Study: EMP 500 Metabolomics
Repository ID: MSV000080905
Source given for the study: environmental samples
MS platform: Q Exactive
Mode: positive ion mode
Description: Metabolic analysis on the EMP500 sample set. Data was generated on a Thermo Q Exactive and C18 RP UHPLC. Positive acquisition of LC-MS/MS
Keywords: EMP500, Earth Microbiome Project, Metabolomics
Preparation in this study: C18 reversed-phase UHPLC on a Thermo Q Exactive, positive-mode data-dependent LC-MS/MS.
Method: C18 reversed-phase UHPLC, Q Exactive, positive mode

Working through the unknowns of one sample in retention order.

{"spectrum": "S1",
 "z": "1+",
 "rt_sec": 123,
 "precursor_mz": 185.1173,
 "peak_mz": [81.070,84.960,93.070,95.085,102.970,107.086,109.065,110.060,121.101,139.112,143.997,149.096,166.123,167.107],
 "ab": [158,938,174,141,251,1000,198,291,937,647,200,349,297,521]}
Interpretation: C10H17O3+; most likely C10H16O3 as [M+H]+. No structure assigned. Confidence 0.78.

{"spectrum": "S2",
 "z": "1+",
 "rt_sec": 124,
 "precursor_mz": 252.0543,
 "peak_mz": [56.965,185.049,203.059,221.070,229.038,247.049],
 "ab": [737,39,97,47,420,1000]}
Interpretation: Probably not a sample metabolite as such: calcium adduct ion, CaC10H14NO4+. Confidence 0.74.

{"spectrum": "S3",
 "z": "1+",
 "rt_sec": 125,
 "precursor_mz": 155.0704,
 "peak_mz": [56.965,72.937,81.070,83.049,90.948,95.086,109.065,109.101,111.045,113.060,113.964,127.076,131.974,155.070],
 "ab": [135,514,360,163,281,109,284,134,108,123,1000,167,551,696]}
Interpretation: The ion is C8H11O3+. Possibly formed in the source. Much of the strong signal is not assigned to this ion.

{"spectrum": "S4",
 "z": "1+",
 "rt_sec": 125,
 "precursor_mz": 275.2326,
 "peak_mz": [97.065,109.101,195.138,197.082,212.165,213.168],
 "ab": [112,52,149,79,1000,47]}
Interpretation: Tentative composition C14H31N2O3+. This ion alone may not settle the call. Confidence 0.60.

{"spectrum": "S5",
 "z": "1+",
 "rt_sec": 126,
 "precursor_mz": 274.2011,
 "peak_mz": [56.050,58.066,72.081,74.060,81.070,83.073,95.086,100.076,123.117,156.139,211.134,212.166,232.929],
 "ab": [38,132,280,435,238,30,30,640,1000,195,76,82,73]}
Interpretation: C14H28NO4+; most likely C14H27NO4 as [M+H]+. No structure assigned. Confidence 0.73.

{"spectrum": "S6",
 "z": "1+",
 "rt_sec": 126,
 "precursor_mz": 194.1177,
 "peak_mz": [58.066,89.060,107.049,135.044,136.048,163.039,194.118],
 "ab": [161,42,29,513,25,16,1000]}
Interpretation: C11H16NO2+; most likely C11H16NO2 as [M]+. No structure assigned. Confidence 0.88.
Ranked candidates for C11H16NO2 [M]+: (4-carboxyphenyl)methyl-trimethylazanium, C[N+](C)(C)Cc1ccc(C(=O)O)cc1: 57% | (3-carboxyphenyl)methyl-trimethylazanium, C[N+](C)(C)Cc1cccc(C(=O)O)c1: 6% | none of these: 37%

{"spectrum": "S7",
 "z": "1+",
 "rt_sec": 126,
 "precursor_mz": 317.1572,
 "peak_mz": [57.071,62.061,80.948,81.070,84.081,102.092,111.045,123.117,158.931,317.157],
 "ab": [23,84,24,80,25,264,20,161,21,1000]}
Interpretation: Low-mass fragments fit 123.117 C9H15+, 102.092 C5H12NO+, 84.081 C5H10N+, 81.070 C6H9+, 62.061 C2H8NO+.

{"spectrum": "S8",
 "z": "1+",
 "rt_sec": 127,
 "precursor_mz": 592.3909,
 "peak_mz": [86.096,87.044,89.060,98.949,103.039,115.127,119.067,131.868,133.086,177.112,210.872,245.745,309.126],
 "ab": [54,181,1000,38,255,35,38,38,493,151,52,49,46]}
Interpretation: C26H58NO13+; most likely C26H54O13 as [M+NH4]+. No structure assigned. Class: Organooxygen compounds. Confidence 0.79.
Ranked candidates for C26H54O13 [M+NH4]+: CCOCCOCCOCCOCCOCCOCCOCCOCCOCCOCCOCCOCCO: 16% | OCCOCCOCCOCCOCCOCCCCOCCOCCOCCOCCOCCOCCO: 9% | none of these: 75%

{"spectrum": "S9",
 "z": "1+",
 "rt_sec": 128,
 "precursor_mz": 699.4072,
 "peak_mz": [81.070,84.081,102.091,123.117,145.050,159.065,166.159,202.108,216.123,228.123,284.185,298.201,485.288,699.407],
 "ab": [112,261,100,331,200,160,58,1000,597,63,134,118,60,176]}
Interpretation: Tentative composition C36H55N6O8+. This ion alone may not settle the call. Confidence 0.66.

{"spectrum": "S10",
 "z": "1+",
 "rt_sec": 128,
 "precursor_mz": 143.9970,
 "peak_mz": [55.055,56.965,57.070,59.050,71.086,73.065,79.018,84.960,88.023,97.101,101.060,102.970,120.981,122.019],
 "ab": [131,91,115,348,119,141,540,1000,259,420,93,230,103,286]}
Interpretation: Low-mass fragments fit 79.018 C5H3O+.

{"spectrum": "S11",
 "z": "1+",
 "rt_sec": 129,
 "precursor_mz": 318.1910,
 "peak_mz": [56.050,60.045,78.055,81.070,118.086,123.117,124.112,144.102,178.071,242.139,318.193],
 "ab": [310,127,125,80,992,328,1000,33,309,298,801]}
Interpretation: Tentative composition C15H28NO6+. Confidence 0.51.

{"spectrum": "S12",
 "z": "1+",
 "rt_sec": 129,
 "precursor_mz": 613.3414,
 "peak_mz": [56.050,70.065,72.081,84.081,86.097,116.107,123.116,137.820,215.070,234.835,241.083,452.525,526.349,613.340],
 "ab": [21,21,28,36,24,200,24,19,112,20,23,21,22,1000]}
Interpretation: Low-mass fragments fit 123.116 C9H15+, 86.097 C5H12N+, 84.081 C5H10N+, 72.081 C4H10N+, 70.065 C4H8N+. Often a marker: 84.081 (lysine or pipecolate immonium); isomers are possible.

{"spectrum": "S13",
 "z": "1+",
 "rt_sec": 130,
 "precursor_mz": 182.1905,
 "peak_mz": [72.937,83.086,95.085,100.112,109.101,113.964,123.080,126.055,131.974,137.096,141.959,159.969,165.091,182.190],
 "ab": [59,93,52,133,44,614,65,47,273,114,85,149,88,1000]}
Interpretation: Tentative composition C12H24N+. Much of the strong signal is not assigned to this ion.

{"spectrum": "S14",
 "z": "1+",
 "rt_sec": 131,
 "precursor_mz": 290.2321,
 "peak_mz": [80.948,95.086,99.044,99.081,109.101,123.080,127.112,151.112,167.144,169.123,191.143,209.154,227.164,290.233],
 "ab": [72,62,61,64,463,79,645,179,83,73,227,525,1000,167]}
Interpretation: Tentative composition C15H32NO4+. Confidence 0.85.

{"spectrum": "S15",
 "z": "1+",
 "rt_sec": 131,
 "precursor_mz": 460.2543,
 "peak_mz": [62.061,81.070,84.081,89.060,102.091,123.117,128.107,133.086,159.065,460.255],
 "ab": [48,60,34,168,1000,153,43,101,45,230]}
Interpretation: Tentative composition C22H38NO9+. This scan alone may not settle the call. Confidence 0.82.

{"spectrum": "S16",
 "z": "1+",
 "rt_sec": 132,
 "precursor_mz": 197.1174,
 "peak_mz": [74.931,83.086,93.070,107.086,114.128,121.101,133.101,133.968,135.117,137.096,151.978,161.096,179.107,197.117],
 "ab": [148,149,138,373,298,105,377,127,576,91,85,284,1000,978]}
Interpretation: [M+H]+ of C11H16O3, probably Loliolide, CC1(C)CC(O)CC2(C)OC(=O)C=C12. Confidence 0.82.
Ranked candidates for C11H16O3 [M+H]+: Loliolide, CC1(C)CC(O)CC2(C)OC(=O)C=C12: 82% | none of these: 18%

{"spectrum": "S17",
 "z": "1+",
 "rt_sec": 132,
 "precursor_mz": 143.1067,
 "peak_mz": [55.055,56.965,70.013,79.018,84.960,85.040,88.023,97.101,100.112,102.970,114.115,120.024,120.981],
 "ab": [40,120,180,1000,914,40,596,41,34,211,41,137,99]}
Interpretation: The ion is C8H15O2+. This scan alone may not settle the call. Much of the strong signal is not assigned to this ion.

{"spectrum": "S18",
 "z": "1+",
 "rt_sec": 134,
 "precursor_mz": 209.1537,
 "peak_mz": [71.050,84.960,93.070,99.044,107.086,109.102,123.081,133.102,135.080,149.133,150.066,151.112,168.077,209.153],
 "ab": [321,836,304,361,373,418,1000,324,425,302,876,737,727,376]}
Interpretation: C13H21O2+; most likely C13H20O2 as [M+H]+. No structure assigned. Confidence 0.77.
Ranked candidates for C13H20O2 [M+H]+: CC(=O)C=CC12OC1(C)CCCC2(C)C: 12% | hydroxy-beta-ionone, CC(=O)C=CC1=C(C)CC(O)CC1(C)C: 9% | none of these: 79%

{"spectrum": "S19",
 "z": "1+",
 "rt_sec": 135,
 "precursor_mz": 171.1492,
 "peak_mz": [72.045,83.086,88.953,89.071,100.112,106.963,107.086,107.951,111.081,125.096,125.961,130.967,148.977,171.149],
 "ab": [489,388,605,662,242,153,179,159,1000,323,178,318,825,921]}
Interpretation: Tentative composition C9H19N2O+. Confidence 0.69.
Ranked candidates for C9H18N2O [M+H]+: 1-Cyclohexyl-3-ethylurea, CCNC(=O)NC1CCCCC1: 22% | none of these: 78%

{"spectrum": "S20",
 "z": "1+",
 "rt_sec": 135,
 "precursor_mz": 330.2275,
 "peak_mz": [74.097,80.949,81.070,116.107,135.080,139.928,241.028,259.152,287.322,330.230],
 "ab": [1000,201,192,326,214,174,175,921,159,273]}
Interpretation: The ion is C17H32NO5+. This scan alone may not settle the call. Confidence 0.96.

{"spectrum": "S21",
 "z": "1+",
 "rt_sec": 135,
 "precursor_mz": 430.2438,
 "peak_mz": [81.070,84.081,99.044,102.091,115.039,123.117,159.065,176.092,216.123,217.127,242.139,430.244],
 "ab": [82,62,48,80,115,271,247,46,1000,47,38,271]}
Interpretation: [M+H]+ of C21H35NO8, probably COC(=O)CCC(=O)OCCN1C(C)(C)CC(OC(=O)CCC(=O)OC)CC1(C)C. Class: Carboxylic acids and derivatives. Confidence 0.78.
Ranked candidates for C21H35NO8 [M+H]+: COC(=O)CCC(=O)OCCN1C(C)(C)CC(OC(=O)CCC(=O)OC)CC1(C)C: 78% | none of these: 22%

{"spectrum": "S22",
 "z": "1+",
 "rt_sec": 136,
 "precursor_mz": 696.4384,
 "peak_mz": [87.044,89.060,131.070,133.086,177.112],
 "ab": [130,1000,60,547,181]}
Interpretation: [M+NH4]+ of C30H62O16, probably HO-PEG15-OH, OCCOCCOCCOCCOCCOCCOCCOCCOCCOCCOCCOCCOCCOCCOCCO. Confidence 0.89.
Ranked candidates for C30H62O16 [M+NH4]+: HO-PEG15-OH, OCCOCCOCCOCCOCCOCCOCCOCCOCCOCCOCCOCCOCCOCCOCCO: 89% | none of these: 11%

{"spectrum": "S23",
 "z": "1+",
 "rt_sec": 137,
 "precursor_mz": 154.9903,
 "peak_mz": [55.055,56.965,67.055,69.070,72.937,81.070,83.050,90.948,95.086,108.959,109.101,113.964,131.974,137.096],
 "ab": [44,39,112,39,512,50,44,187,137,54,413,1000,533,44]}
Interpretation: Probably not a sample metabolite as such: iron adduct ion, FeC4H7N2O+. Confidence 0.95.

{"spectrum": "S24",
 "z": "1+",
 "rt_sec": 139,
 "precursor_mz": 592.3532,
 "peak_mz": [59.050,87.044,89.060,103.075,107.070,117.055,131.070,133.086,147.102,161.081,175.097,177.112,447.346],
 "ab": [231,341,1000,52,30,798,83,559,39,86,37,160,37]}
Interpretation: [M+NH4]+ of C25H50O14, probably COC(=O)COCCOCCOCCOCCOCCOCCOCCOCCOCCOCCOCCO. Class: Carboxylic acids and derivatives. Confidence 0.72.
Ranked candidates for C25H50O14 [M+NH4]+: COC(=O)COCCOCCOCCOCCOCCOCCOCCOCCOCCOCCOCCO: 72% | none of these: 28%

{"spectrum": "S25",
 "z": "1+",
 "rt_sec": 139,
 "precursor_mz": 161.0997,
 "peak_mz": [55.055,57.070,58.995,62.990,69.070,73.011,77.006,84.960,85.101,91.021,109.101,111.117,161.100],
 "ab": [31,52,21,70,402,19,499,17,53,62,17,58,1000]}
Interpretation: C8H17OS+; most likely C8H16OS as [M+H]+. No structure assigned. Confidence 0.85.
Ranked candidates for C8H16OS [M+H]+: 1-sulfinyloctane, CCCCCCCC=S=O: 22% | 3-butyl-1-oxido-2,3,4,5-tetrahydrothiophen-1-ium, CCCCC1CC[S+]([O-])C1: 4% | 2,4,6-trimethylthiane 1-oxide, CC1CC(C)S(=O)C(C)C1: 4% | none of these: 70%

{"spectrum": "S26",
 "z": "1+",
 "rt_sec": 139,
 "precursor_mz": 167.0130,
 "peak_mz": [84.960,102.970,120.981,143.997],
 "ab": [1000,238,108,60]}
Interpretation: Likely inorganic or metal-containing ion. Confidence 0.80.

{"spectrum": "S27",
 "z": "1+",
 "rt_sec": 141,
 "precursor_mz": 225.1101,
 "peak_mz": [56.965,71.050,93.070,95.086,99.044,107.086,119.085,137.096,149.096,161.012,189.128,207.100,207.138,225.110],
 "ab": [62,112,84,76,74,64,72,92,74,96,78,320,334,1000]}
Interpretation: Tentative composition C10H18NaO4+. Confidence 0.53.

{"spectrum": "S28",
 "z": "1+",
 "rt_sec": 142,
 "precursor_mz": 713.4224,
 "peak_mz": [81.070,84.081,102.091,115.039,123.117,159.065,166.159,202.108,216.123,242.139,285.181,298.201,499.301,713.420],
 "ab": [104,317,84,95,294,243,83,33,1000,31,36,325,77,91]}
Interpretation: Tentative composition C36H61N2O12+. Confidence 0.67.

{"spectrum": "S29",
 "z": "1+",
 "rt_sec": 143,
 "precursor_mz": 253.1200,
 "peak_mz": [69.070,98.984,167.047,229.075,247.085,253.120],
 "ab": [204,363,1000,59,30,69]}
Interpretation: Tentative composition C10H22O5P+. Confidence 0.71.
Ranked candidates for C10H21O5P [M+H]+: CC(C)(CO)COP1(=O)OCC(C)(C)CO1 (in silico): 14% | CCC(OP1(=O)OCC(C)(C)CO1)C(C)O: 7% | none of these: 79%
